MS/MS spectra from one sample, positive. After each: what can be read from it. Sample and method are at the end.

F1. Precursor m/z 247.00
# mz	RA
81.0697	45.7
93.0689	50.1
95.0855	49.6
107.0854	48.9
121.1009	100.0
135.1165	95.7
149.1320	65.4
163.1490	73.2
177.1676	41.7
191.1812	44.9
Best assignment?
Likely inorganic or metal-containing ion. A better scan would help confirm this. (p = 0.78). It comes off at 934 s.

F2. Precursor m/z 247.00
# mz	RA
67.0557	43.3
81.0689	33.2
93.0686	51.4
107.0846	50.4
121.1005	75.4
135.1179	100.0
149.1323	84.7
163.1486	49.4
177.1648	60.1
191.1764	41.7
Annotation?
Likely inorganic or metal-containing ion. A better scan would help confirm this. (p = 0.78). It comes off at 936 s.

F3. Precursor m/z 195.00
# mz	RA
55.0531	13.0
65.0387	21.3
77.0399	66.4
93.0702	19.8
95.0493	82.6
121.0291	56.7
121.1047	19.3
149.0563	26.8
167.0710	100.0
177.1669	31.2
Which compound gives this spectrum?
No confident formula. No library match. It comes off at 938 s.

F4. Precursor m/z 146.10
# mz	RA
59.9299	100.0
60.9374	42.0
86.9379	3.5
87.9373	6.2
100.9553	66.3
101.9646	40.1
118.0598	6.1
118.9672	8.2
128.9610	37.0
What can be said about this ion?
Likely inorganic or metal-containing ion. (p = 0.80). It comes off at 940 s.

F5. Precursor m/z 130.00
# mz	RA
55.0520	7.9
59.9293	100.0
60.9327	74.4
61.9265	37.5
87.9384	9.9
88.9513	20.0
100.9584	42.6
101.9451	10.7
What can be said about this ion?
Likely inorganic or metal-containing ion. (p = 0.80). It comes off at 940 s.

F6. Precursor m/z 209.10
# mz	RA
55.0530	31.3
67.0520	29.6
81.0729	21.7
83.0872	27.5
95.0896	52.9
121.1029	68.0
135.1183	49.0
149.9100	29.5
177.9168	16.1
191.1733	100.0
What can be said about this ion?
Likely inorganic or metal-containing ion. A better scan would help confirm this. (p = 0.78). It comes off at 941 s.

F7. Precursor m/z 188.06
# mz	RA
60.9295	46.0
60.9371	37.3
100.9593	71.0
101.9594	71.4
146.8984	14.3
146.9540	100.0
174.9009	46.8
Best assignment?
Likely inorganic or metal-containing ion. A better scan would help confirm this. (p = 0.78). It comes off at 936 s.

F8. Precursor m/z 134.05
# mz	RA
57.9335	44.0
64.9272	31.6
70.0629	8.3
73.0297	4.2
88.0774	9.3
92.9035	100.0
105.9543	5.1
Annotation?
Likely inorganic or metal-containing ion. (p = 0.80). It comes off at 939 s.

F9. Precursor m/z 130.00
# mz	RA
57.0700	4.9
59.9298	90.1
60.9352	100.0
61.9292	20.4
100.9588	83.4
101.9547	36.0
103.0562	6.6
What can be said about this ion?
Likely inorganic or metal-containing ion. (p = 0.80). It comes off at 938 s.

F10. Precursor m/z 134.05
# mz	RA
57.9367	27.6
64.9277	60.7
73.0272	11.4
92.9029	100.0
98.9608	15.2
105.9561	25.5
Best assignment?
Likely inorganic or metal-containing ion. (p = 0.80). It comes off at 934 s.

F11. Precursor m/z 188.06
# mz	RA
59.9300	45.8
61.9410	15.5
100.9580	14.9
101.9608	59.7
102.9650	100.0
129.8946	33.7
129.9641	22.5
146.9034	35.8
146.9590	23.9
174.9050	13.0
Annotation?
Likely inorganic or metal-containing ion. (p = 0.80). It comes off at 939 s.

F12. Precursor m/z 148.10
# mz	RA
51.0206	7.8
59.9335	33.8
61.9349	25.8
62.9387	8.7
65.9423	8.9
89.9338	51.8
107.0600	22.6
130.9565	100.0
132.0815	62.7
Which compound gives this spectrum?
Likely inorganic or metal-containing ion. A better scan would help confirm this. (p = 0.78). It comes off at 939 s.

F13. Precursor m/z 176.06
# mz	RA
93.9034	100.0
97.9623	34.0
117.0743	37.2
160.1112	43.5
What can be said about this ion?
Likely inorganic or metal-containing ion. A better scan would help confirm this. (p = 0.78). It comes off at 936 s.

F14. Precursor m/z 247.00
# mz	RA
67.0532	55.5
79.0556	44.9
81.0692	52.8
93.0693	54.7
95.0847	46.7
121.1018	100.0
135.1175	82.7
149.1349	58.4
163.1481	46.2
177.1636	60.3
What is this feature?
Likely inorganic or metal-containing ion. A better scan would help confirm this. (p = 0.78). It comes off at 938 s.

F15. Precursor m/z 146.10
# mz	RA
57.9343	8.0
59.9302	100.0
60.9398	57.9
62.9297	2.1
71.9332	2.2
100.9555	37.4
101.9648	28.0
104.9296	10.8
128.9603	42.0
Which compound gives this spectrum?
Likely inorganic or metal-containing ion. (p = 0.80). It comes off at 937 s.

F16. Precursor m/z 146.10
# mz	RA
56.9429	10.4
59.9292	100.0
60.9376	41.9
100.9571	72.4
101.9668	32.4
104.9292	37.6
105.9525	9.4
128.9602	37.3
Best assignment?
Likely inorganic or metal-containing ion. (p = 0.80). It comes off at 935 s.

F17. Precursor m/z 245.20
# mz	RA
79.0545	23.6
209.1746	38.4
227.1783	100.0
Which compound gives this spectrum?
Likely inorganic or metal-containing ion. A better scan would help confirm this. (p = 0.78). It comes off at 936 s.

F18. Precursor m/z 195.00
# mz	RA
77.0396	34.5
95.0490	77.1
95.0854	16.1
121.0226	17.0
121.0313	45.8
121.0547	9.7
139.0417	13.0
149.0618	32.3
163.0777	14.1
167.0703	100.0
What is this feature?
No confident formula. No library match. It comes off at 940 s.

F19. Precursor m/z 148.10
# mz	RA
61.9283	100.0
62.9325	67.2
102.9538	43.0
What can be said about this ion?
Likely inorganic or metal-containing ion. (p = 0.80). It comes off at 937 s.

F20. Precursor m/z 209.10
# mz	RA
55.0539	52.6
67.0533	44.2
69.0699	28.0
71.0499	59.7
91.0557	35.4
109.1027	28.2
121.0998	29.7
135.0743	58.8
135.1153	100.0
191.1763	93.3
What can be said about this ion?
Likely inorganic or metal-containing ion. A better scan would help confirm this. (p = 0.78). It comes off at 938 s.

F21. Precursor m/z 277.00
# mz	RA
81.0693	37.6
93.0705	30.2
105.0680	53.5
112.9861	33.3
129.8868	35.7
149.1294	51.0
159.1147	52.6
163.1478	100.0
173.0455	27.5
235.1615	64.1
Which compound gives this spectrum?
No confident formula. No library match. It comes off at 935 s.

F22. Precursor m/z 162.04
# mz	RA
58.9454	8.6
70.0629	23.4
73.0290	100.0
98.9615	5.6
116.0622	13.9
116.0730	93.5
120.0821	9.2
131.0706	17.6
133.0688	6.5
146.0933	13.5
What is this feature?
No confident formula. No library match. It comes off at 939 s.

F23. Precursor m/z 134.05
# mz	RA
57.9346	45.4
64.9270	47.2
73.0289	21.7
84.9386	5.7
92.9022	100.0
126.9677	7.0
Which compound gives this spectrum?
Likely inorganic or metal-containing ion. (p = 0.80). It comes off at 937 s.

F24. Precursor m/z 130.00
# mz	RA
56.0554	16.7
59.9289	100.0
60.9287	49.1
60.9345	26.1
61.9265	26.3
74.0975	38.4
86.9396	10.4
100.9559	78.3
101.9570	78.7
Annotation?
Likely inorganic or metal-containing ion. (p = 0.80). It comes off at 936 s.

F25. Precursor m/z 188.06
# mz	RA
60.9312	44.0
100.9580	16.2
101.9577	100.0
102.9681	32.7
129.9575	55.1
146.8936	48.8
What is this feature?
Likely inorganic or metal-containing ion. (p = 0.80). It comes off at 934 s.

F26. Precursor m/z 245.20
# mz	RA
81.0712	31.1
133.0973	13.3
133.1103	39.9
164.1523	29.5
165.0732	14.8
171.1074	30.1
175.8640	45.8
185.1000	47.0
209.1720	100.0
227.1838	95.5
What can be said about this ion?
Likely inorganic or metal-containing ion. A better scan would help confirm this. (p = 0.78). It comes off at 941 s.

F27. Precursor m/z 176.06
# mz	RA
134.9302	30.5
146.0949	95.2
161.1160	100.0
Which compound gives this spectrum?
Likely inorganic or metal-containing ion. A better scan would help confirm this. (p = 0.78). It comes off at 934 s.

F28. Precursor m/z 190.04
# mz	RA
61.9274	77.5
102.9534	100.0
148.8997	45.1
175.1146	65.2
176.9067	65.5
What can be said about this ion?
Likely inorganic or metal-containing ion. A better scan would help confirm this. (p = 0.78). It comes off at 934 s.

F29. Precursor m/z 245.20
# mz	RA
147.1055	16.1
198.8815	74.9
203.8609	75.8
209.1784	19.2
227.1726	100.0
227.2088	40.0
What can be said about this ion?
Likely inorganic or metal-containing ion. A better scan would help confirm this. (p = 0.78). It comes off at 938 s.

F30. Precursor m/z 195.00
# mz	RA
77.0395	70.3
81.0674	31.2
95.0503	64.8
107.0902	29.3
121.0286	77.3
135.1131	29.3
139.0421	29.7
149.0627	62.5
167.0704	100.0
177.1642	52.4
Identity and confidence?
No confident formula. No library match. It comes off at 936 s.

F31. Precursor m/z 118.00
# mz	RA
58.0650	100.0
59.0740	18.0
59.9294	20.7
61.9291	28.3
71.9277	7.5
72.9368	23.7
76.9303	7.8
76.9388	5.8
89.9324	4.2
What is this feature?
Likely inorganic or metal-containing ion. A better scan would help confirm this. (p = 0.78). It comes off at 940 s.

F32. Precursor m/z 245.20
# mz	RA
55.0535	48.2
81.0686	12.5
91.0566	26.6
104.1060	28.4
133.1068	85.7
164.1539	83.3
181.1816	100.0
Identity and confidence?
Likely inorganic or metal-containing ion. A better scan would help confirm this. (p = 0.78). It comes off at 934 s.

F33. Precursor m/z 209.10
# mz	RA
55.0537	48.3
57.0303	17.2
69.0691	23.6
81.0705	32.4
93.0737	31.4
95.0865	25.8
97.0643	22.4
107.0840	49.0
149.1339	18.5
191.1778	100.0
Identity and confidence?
Likely inorganic or metal-containing ion. A better scan would help confirm this. (p = 0.78). It comes off at 936 s.

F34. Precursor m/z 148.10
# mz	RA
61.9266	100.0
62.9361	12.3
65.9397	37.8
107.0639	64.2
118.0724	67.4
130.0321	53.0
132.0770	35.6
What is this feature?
Likely inorganic or metal-containing ion. A better scan would help confirm this. (p = 0.78). It comes off at 935 s.

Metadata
Source: Mus musculus
Mass spectrometer: ABI Sciex 5600 TripleTOF
Treatment: PCB126
Genotype: wild type
Material: serum
This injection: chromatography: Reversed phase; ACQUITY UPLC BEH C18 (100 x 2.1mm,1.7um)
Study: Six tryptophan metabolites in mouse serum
